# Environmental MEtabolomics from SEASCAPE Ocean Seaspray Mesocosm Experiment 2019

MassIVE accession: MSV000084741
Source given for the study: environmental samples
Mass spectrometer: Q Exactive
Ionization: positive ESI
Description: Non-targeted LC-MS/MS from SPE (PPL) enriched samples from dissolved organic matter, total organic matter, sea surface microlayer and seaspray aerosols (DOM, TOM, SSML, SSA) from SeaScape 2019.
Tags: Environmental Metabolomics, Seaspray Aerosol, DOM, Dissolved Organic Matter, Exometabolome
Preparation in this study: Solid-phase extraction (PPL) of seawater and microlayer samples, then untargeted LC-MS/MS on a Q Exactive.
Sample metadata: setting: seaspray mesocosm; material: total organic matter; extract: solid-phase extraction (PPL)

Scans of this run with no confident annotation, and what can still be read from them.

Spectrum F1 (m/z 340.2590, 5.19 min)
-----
peak(96.0806, 0.08) = C6H10N+
peak(113.1073, 0.04)
peak(114.0913, 0.16) = C6H12NO+
peak(147.1129, 0.03)
peak(208.1194, 0.17)
peak(209.1649, 0.54) = C12H21N2O+
peak(210.1681, 0.04)
peak(226.1915, 0.10) = C12H24N3O+
peak(227.1755, 0.31) = C12H23N2O2+
peak(250.1297, 0.11)
peak(280.1402, 0.07)
peak(322.2491, 1.00) = C18H32N3O2+ loss of H2O
peak(323.2531, 0.11)
peak(340.2595, 0.66) = C18H34N3O3+ precursor
-----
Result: [M+H]+ of C18H33N3O3, probably O=C1CCCCCNC(=O)CCCCCNC(=O)CCCCCN1. Class: Lactams. (p = 0.74).
Candidates for C18H33N3O3 [M+H]+, with the chance of each: O=C1CCCCCNC(=O)CCCCCNC(=O)CCCCCN1, p=74% | something else, p=26%

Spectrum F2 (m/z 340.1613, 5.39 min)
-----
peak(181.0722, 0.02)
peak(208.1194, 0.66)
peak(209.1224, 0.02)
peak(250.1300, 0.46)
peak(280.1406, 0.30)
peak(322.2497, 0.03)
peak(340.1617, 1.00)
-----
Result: Mass differences fit C2H4O2 to 280.1406, C5H8O4 to 208.1194.

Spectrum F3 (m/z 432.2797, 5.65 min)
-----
peak(87.0438, 0.05) = C4H7O2+
peak(89.0594, 1.00) = C4H9O2+
peak(107.0699, 0.06) = C4H11O3+
peak(133.0857, 0.65) = C6H13O3+
peak(177.1119, 0.07) = C8H17O4+
-----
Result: [M+NH4]+ of C18H38O10, probably Nonaethylene glycol, OCCOCCOCCOCCOCCOCCOCCOCCOCCO. Class: Organooxygen compounds. (p = 0.86).
Candidates for C18H38O10 [M+NH4]+, with the chance of each: Nonaethylene glycol, OCCOCCOCCOCCOCCOCCOCCOCCOCCO, p=86% | something else, p=14%

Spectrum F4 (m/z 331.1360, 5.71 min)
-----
peak(129.0521, 0.03) = C4H10NaO3+
peak(199.0576, 0.20) = C7H12NaO5+
peak(215.0523, 0.02) = C7H12NaO6+
peak(243.0825, 0.01)
peak(259.1152, 0.23) = C10H20NaO6+ loss of C3H4O2
peak(271.1091, 0.02)
peak(273.1313, 0.02) = C11H22NaO6+ loss of C2H2O2
peak(285.1232, 0.01)
peak(299.1045, 0.02)
peak(299.1397, 0.01)
peak(313.0818, 0.01)
peak(313.1187, 0.02)
peak(313.1519, 0.01)
peak(331.1362, 1.00) = C13H24NaO8+ precursor
-----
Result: Likely formula C13H24O8 ([M+Na]+, ion C13H24NaO8+). (p = 0.80)

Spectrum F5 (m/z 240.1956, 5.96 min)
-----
peak(69.0697, 0.56) = C5H9+
peak(86.0598, 0.11) = C4H8NO+
peak(87.0438, 0.21) = C4H7O2+
peak(88.0867, 0.03)
peak(98.0598, 0.07) = C5H8NO+
peak(102.0548, 0.03)
peak(104.0704, 1.00) = C4H10NO2+
peak(116.0704, 0.08) = C5H10NO2+
peak(153.1275, 0.05) = C10H17O+ loss of C4H9NO
peak(170.1176, 0.13) = C9H16NO2+ loss of C5H10
peak(172.1332, 0.43) = C9H18NO2+ loss of C5H8
peak(222.1122, 0.08)
peak(240.1929, 0.22) = C14H26NO2+ precursor
-----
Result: Likely formula C14H25NO2 ([M+H]+, ion C14H26NO2+). (p = 0.85).
Candidates for C14H25NO2 [M+H]+, with the chance of each: CC(C)=CCN(CC=C(C)C)CCCC(=O)O (in silico), p=11% | something else, p=89%

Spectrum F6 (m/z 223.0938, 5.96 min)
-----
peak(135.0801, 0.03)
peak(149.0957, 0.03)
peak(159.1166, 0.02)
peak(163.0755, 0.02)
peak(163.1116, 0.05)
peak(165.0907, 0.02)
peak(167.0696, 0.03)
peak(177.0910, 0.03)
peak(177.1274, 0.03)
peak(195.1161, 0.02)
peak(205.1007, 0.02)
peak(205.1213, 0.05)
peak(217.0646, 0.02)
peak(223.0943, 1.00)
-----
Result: Best ion formula, uncertain: C10H16NaO4+.

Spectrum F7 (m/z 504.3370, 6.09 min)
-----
peak(87.0437, 0.12) = C4H7O2+
peak(89.0595, 1.00) = C4H9O2+
peak(103.0388, 0.24) = C4H7O3+
peak(107.0705, 0.08) = C4H11O3+
peak(122.0711, 0.12)
peak(127.0336, 0.04)
peak(133.0860, 0.64) = C6H13O3+
peak(177.1134, 0.07)
peak(184.0748, 0.06) = C12H10NO+
-----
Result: Likely formula C22H46O11 ([M+NH4]+, ion C22H50NO11+). Class: Organooxygen compounds. (p = 0.86).
Candidates for C22H46O11 [M+NH4]+, with the chance of each: CCOCCOCCOCCOCCOCCOCCOCCOCCOCCOCCO, p=10% | OCCOCCOCCOCCOCCCCOCCOCCOCCOCCOCCO, p=7% | something else, p=83%

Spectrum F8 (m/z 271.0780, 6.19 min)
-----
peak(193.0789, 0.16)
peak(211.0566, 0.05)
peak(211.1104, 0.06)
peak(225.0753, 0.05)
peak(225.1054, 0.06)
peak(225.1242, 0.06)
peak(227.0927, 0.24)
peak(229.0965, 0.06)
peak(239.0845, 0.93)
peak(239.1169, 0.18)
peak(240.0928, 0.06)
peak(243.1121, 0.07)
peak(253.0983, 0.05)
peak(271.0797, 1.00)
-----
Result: Best ion formula, uncertain: C10H16NaO7+. A better scan would help confirm this.

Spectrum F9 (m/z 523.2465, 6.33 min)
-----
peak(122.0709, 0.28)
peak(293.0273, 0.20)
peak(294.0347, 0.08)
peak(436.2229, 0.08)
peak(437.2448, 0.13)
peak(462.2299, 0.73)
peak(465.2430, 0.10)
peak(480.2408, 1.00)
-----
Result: Mass differences fit HNCO to 480.2408, C3H2O3 to 437.2448. By mass alone: 122.0709 C6H8N3+.

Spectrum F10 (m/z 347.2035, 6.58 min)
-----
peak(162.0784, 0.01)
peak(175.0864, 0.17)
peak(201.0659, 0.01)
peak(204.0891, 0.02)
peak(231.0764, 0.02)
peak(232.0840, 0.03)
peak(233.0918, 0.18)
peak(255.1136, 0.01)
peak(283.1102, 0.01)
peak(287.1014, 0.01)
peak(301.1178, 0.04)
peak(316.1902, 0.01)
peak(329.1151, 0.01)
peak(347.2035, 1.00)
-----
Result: Best ion formula, uncertain: C15H32NaO7+. Another ion of the same compound would help confirm this.

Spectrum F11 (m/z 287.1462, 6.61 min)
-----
peak(215.1253, 0.33) = C9H20NaO4+ loss of C3H4O2
peak(216.1286, 0.03)
peak(287.1464, 1.00) = C12H24NaO6+ precursor
-----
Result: Likely formula C12H24O6 ([M+Na]+, ion C12H24NaO6+). Class: Carboxylic acids and derivatives. (p = 1.00).
Candidates for C12H24O6 [M+Na]+, with the chance of each: 3-[2-[2-(2-propoxyethoxy)ethoxy]ethoxy]propanoic acid, CCCOCCOCCOCCOCCC(=O)O, p=28% | CC(O)COC(C)COC(C)COC(C)C(=O)O (in silico), p=4% | CC(C)OCCOCCOCCOCCC(=O)O, p=4% | something else, p=64%

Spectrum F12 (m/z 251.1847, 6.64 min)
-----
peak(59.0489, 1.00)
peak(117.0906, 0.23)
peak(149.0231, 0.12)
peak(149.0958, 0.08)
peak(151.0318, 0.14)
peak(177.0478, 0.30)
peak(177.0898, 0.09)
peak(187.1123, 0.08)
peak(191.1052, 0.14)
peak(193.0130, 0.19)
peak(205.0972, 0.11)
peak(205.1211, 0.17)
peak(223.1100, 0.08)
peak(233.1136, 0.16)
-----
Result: Tentatively Tetrapropylene glycol, CC(O)COC(C)COC(C)COC(C)CO (C12H26O5, [M+H]+).

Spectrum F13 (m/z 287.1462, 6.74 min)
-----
peak(215.1255, 0.34) = C9H20NaO4+ loss of C3H4O2
peak(216.1290, 0.03)
peak(287.1467, 1.00) = C12H24NaO6+ precursor
-----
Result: Likely formula C12H24O6 ([M+Na]+, ion C12H24NaO6+). Class: Carboxylic acids and derivatives. (p = 1.00).
Candidates for C12H24O6 [M+Na]+, with the chance of each: 3-[2-[2-(2-propoxyethoxy)ethoxy]ethoxy]propanoic acid, CCCOCCOCCOCCOCCC(=O)O, p=28% | CC(O)COC(C)COC(C)COC(C)C(=O)O (in silico), p=4% | CC(C)OCCOCCOCCOCCC(=O)O, p=4% | something else, p=64%

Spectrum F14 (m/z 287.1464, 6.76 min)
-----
peak(215.1256, 0.33) = C9H20NaO4+ loss of C3H4O2
peak(216.1290, 0.03)
peak(287.1469, 1.00) = C12H24NaO6+ precursor
-----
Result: Likely formula C12H24O6 ([M+Na]+, ion C12H24NaO6+). Class: Carboxylic acids and derivatives. (p = 1.00).
Candidates for C12H24O6 [M+Na]+, with the chance of each: 3-[2-[2-(2-propoxyethoxy)ethoxy]ethoxy]propanoic acid, CCCOCCOCCOCCOCCC(=O)O, p=28% | CC(O)COC(C)COC(C)COC(C)C(=O)O (in silico), p=4% | CC(C)OCCOCCOCCOCCC(=O)O, p=4% | something else, p=64%

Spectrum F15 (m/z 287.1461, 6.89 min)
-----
peak(215.1254, 0.34) = C9H20NaO4+ loss of C3H4O2
peak(216.1288, 0.03)
peak(287.1466, 1.00) = C12H24NaO6+ precursor
-----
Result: Likely formula C12H24O6 ([M+Na]+, ion C12H24NaO6+). Class: Carboxylic acids and derivatives. (p = 1.00).
Candidates for C12H24O6 [M+Na]+, with the chance of each: 3-[2-[2-(2-propoxyethoxy)ethoxy]ethoxy]propanoic acid, CCCOCCOCCOCCOCCC(=O)O, p=28% | CC(O)COC(C)COC(C)COC(C)C(=O)O (in silico), p=4% | CC(C)OCCOCCOCCOCCC(=O)O, p=4% | something else, p=64%
